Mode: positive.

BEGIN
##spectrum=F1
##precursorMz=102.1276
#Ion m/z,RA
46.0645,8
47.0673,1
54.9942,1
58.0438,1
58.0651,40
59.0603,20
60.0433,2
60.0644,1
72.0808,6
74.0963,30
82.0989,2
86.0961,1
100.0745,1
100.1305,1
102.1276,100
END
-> Mass differences fit C2H4 to 74.0963, C4H8 to 46.0645. Assigned ions: 74.0963 C4H12N+, 58.0651 C3H8N+, 46.0645 C2H8N+. [M+H]+ of C6H15N, probably Triethylamine, CCN(CC)CC. Likely class: Organonitrogen compounds. tR 13.0 min.
Chance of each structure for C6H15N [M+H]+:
Triethylamine, CCN(CC)CC, p=82%
other, p=18%

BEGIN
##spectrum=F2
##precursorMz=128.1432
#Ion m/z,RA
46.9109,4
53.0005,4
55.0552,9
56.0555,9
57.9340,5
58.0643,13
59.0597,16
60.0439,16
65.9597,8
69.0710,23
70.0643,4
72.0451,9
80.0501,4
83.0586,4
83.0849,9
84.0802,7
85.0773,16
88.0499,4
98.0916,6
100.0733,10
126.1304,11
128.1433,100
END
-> Mass differences fit C2H7N to 83.0849, C3H9N to 69.0710. Ion formula C8H18N+; adduct and structure open. This scan alone may not settle the call. tR 13.0 min.

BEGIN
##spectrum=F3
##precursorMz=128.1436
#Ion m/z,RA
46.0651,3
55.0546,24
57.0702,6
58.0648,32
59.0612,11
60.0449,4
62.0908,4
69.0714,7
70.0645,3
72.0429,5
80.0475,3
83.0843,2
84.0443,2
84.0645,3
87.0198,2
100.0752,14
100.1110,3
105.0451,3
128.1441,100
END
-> Mass differences fit C3H9N to 69.0714. Ion C8H18N+, likely [M+H]+ of C8H17N; structure open. This scan alone may not settle the call. tR 13.0 min.

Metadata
Sample origin: Dictyotales
Instrument: UHPLC-ESI-MS qTof
Preparation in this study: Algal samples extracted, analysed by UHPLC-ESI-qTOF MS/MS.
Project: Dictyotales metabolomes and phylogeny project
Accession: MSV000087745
